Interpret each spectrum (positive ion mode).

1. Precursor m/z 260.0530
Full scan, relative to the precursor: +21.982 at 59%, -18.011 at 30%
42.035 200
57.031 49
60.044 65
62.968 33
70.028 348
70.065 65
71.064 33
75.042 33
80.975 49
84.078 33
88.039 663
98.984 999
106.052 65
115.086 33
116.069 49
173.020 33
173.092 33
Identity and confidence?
[M+H]+ of C6H14NO8P; best candidate, uncertain: glycero-3-phosphoserine, NC(COP(=O)(O)OCC(O)CO)C(=O)O. Class: Glycerophospholipids. It comes off at 7.0 min.
Assigned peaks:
116.069 = C5H10NO2+ (CH5O6P lost)
98.984 = H4O4P+ (C6H11NO4 lost)
88.039 = C3H6NO2+ (C3H9O6P lost)
80.975 = H2O3P+ (C6H13NO5 lost)
70.065 = C4H8N+ (C2H7O8P lost)
70.028 = C3H4NO+ (C3H11O7P lost)
60.044 = C2H6NO+
42.035 = C2H4N+
Structure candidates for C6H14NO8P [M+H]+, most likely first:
glycero-3-phosphoserine, NC(COP(=O)(O)OCC(O)CO)C(=O)O: 62%
NC(COP(=O)(O)OC(CO)CO)C(=O)O: 6%
none of these: 32%

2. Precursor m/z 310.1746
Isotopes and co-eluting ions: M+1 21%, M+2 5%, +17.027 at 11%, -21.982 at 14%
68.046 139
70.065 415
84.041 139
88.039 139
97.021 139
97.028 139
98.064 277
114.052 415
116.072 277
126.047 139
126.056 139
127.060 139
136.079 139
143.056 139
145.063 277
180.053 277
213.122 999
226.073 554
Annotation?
Best ion formula, uncertain: C15H24N3O4+. The call may need more than this one scan. It comes off at 7.0 min.
Assigned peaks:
213.122 = C10H17N2O3+ (C5H7NO lost)
116.072 = C5H10NO2+ (C10H14N2O2 lost)
97.028 = C5H5O2+
88.039 = C3H6NO2+
70.065 = C4H8N+
Structure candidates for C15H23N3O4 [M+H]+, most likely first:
Pro-Pro-Pro, O=C(O)C1CCCN1C(=O)C1CCCN1C(=O)C1CCCN1: 50%
none of these: 50%

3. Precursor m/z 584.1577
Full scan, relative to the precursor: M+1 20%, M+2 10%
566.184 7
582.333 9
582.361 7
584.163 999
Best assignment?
Best ion formula, uncertain: C20H35KNO16+. Another ion of the same compound would help confirm this. It comes off at 7.0 min.

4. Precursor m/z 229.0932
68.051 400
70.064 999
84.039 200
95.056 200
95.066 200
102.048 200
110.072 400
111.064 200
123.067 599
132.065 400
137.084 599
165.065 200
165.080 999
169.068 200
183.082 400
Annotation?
Fragments with one fitting formula: 132.065 C5H10NO3+, 70.064 C4H8N+. Possible markers: 70.064 (proline immonium). Formula: undetermined. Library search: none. It comes off at 7.0 min.

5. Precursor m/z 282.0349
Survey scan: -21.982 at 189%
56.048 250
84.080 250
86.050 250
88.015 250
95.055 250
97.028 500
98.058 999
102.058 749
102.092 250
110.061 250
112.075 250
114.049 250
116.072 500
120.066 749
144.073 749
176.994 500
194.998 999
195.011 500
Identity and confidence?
[M+Na]+ of C6H14NO8P; best candidate, uncertain: glycero-3-phosphoserine, NC(COP(=O)(O)OCC(O)CO)C(=O)O. It comes off at 7.0 min.

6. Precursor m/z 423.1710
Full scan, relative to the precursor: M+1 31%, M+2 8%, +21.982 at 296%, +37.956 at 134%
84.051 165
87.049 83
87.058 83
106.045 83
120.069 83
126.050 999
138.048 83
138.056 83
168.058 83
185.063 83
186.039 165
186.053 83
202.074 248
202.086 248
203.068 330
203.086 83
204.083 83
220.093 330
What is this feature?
Best ion formula, uncertain: C15H27N4O10+. It comes off at 7.0 min.
Assigned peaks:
220.093 = C7H14N3O5+
202.086 = C12H12NO2+
186.039 = C7H8NO5+
138.056 = C7H8NO2+

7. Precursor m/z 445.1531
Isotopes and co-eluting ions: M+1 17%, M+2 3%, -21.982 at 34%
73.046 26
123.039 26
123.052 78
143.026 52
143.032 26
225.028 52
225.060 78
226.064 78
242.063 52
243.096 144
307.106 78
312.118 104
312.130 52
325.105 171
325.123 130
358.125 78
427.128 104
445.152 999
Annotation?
Formula: undetermined. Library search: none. It comes off at 7.0 min.

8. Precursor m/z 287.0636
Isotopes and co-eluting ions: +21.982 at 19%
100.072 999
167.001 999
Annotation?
Likely formula C9H16N2O6 ([M+K]+, ion C9H16KN2O6+). Class: Carboxylic acids and derivatives. Another ion of the same compound would help confirm this. It comes off at 7.1 min.

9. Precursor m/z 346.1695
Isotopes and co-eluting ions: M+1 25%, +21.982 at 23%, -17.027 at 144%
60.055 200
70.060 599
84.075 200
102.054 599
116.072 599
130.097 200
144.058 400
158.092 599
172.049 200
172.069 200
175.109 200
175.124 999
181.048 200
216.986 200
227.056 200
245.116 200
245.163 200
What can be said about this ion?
Best ion formula, uncertain: C13H24N5O6+. Another ion of the same compound would help confirm this. It comes off at 7.1 min.
Assigned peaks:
227.056 = C10H11O6+ (C3H13N5 lost)
175.124 = C11H15N2+ (C2H9N3O6 lost)
175.109 = C7H15N2O3+ (C6H9N3O3 lost)
172.049 = C9H6N3O+ (C4H18N2O5 lost)
158.092 = C6H12N3O2+ (C7H12N2O4 lost)
130.097 = C5H12N3O+
116.072 = C5H10NO2+
102.054 = C4H8NO2+

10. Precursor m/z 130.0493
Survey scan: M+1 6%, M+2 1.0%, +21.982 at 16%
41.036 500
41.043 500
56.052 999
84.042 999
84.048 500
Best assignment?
Ion formula C5H8NO3+; adduct and structure open. A better scan would help confirm this. Much of the strong signal is not assigned to this ion. It comes off at 7.1 min.

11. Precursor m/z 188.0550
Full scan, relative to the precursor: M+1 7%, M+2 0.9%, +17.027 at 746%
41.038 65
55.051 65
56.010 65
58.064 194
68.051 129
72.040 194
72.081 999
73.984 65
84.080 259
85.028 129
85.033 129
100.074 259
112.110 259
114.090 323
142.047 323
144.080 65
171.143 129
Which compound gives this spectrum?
Ion formula C7H10NO5+; adduct and structure open. It comes off at 7.1 min.

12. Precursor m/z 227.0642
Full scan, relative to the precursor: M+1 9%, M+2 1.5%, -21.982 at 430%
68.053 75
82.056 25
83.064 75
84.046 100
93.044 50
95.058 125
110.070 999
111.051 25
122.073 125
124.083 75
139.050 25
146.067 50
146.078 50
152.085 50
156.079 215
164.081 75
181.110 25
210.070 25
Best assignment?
Likely Glutamylglycine, NC(CCC(=O)NCC(=O)O)C(=O)O (C7H12N2O5, [M+Na]+). Another ion of the same compound would help confirm this. It comes off at 7.1 min.
Assigned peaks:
95.058 = C3H8N2Na+ (C4H4O5 lost)
84.046 = C4H6NO+ (C3H6NNaO4 lost)

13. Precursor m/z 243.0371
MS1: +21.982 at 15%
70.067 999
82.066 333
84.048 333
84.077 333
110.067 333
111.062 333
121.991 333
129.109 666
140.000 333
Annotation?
Ion formula C7H12KN2O5+; adduct and structure open. Another ion of the same compound would help confirm this. Much of the strong signal is not assigned to this ion. It comes off at 7.1 min.

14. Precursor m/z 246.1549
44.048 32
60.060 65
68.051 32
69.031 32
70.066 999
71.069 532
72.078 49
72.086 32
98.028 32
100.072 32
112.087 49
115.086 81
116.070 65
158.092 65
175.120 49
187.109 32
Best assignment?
Likely formula C9H19N5O3 ([M+H]+, ion C9H20N5O3+). A better scan would help confirm this. The spectrum may be mixed. It comes off at 7.1 min.
Assigned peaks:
158.092 = C6H12N3O2+ (C3H8N2O lost)
116.070 = C5H10NO2+ (C4H10N4O lost)
115.086 = C5H11N2O+ (C4H9N3O2 lost)
112.087 = C5H10N3+ (C4H10N2O3 lost)
70.066 = C4H8N+ (C5H12N4O3 lost)
Structure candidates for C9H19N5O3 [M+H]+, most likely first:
Arginylalanine, CC(NC(=O)C(N)CCCNC(=N)N)C(=O)O: 38%
alanylarginine, CC(N)C(=O)NC(CCCN=C(N)N)C(=O)O: 4%
none of these: 58%

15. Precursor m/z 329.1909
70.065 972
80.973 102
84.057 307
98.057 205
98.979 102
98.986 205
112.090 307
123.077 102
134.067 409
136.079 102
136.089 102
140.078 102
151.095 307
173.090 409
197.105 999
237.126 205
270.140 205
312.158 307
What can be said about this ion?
Fragments with one fitting formula: 70.065 C4H8N+. Possible markers: 70.065 (proline immonium). Formula: undetermined. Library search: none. The spectrum may be mixed. It comes off at 7.1 min.

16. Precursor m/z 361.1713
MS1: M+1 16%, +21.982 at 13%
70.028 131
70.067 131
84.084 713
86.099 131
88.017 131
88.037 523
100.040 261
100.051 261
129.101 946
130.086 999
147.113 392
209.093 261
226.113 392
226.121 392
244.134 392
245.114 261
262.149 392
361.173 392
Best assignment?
Best ion formula, uncertain: C14H25N4O7+. The call may need more than this one scan. It comes off at 7.1 min.
Assigned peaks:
361.173 = precursor
245.114 = C10H17N2O5+ (C4H8N2O2 lost)
209.093 = C10H13N2O3+ (C4H12N2O4 lost)
147.113 = C6H15N2O2+
130.086 = C6H12NO2+
129.101 = C6H13N2O+
100.051 = C3H6N3O+
100.040 = C4H6NO2+
70.028 = C3H4NO+

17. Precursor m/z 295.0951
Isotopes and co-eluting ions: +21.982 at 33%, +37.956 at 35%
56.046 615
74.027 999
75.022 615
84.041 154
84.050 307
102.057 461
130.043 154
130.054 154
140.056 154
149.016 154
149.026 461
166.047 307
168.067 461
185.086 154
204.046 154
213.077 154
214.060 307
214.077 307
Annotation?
Ion formula C10H19N2O6S+; adduct and structure open. It comes off at 7.1 min.
Assigned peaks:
213.077 = C10H13O5+ (H6N2OS lost)
168.067 = C8H10NO3+ (C2H9NO3S lost)
149.026 = C5H9O3S+ (C5H10N2O3 lost)
149.016 = C7H5N2S+ (C3H14O6 lost)
140.056 = C3H10NO5+ (C7H9NOS lost)

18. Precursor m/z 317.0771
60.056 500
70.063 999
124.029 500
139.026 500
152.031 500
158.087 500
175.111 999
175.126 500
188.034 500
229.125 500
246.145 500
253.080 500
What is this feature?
Ion formula C10H18N2NaO6S+; adduct and structure open. Another ion of the same compound would help confirm this. The spectrum may be mixed. It comes off at 7.1 min.
Assigned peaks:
253.080 = C9H14N2NaO5+ (CH4OS lost)
188.034 = C5H11NNaO3S+ (C5H7NO3 lost)
152.031 = C5H7NNaO3+ (C5H11NO3S lost)

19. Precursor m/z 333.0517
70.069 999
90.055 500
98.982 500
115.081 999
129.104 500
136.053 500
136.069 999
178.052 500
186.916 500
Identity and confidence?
Ion formula C10H18KN2O6S+; adduct and structure open. Another ion of the same compound would help confirm this. Much of the strong signal is not assigned to this ion. The spectrum may be mixed. It comes off at 7.1 min.

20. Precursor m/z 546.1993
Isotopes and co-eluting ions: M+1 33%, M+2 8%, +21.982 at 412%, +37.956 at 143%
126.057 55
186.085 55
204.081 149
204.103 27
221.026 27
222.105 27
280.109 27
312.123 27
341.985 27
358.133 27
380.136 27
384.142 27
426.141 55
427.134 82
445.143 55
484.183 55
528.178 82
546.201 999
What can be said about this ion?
Best ion formula, uncertain: C20H36NO16+. A better scan would help confirm this. It comes off at 7.1 min.
Assigned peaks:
546.201 = precursor
358.133 = C12H24NO11+ (C8H12O5 lost)
204.103 = C12H14NO2+
204.081 = C15H10N+
Structure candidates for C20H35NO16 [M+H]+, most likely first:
alpha-Gal-(1->4)-Gal-(1->4)-GlcNAc, CC(=O)NC1C(O)OC(CO)C(OC2OC(CO)C(OC3OC(CO)C(O)C(O)C3O)C(O)C2O)C1O: 11%
CC(=O)NC1C(OC2OC(CO)C(OC3OC(CO)C(O)C(O)C3O)C(O)C2O)OC(CO)C(O)C1O: 6%
alpha-Man-(1->3)-Man-(1->4)-GlcNAc, CC(=O)NC1C(O)OC(CO)C(OC2OC(CO)C(O)C(OC3OC(CO)C(O)C(O)C3O)C2O)C1O: 5%
beta-Galp-(1->4)-Glcp-(1->3)-GalpNAc, CC(=O)NC1C(O)OC(CO)C(O)C1OC1OC(CO)C(OC2OC(CO)C(O)C(O)C2O)C(O)C1O: 4%
CC(=O)NC1C(O)OC(CO)C(OC2OC(CO)C(O)C(O)C2O)C1OC1OC(CO)C(O)C(O)C1O: 4%
none of these: 70%

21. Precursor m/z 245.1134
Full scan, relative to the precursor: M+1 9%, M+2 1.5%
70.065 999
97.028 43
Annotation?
Tentatively Prolylglutamic acid, O=C(O)CCC(NC(=O)C1CCCN1)C(=O)O or a related isomer (C10H16N2O5, [M+H]+). Class: Carboxylic acids and derivatives. It comes off at 7.1 min.
Assigned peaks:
97.028 = C5H5O2+ (C5H12N2O3 lost)
70.065 = C4H8N+ (C6H9NO5 lost)
Structure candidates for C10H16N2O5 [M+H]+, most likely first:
Prolylglutamic acid, O=C(O)CCC(NC(=O)C1CCCN1)C(=O)O: 62%
none of these: 38%

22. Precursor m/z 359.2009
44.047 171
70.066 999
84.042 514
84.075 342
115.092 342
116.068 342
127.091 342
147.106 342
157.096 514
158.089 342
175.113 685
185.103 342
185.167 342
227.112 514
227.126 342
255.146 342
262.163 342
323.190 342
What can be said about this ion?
Fragments with one fitting formula: 70.066 C4H8N+. Possible markers: 70.066 (proline immonium). Formula: undetermined. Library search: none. The spectrum may be mixed. It comes off at 7.1 min.

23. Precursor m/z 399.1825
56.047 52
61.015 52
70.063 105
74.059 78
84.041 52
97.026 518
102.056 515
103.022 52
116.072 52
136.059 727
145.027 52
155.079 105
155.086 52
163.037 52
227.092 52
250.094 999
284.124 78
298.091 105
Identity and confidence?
Fragments with one fitting formula: 155.086 C12H11+, 116.072 C5H10NO2+, 102.056 C4H8NO2+, 74.059 C3H8NO+, 70.063 C4H8N+. Formula: undetermined. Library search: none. The spectrum may be mixed. It comes off at 7.1 min.

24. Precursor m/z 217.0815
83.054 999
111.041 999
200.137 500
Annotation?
Ion formula C8H13N2O5+; adduct and structure open. Another ion of the same compound would help confirm this. Much of the strong signal is not assigned to this ion. The spectrum may be mixed. It comes off at 7.1 min.

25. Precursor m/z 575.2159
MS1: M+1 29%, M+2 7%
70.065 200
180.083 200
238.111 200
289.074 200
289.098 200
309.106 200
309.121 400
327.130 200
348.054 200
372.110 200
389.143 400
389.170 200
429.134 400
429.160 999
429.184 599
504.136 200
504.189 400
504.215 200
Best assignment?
Mass differences fit C6H10O4 to 429.160. Fragments with one fitting formula: 70.065 C4H8N+. Possible markers: 70.065 (proline immonium). Formula: undetermined. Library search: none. It comes off at 7.2 min.

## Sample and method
Source: Homo sapiens
MS platform: ABI Sciex 6600 TripleTOF
Genotype: circLARP2 knockout
Material: Cultured cells
Strain: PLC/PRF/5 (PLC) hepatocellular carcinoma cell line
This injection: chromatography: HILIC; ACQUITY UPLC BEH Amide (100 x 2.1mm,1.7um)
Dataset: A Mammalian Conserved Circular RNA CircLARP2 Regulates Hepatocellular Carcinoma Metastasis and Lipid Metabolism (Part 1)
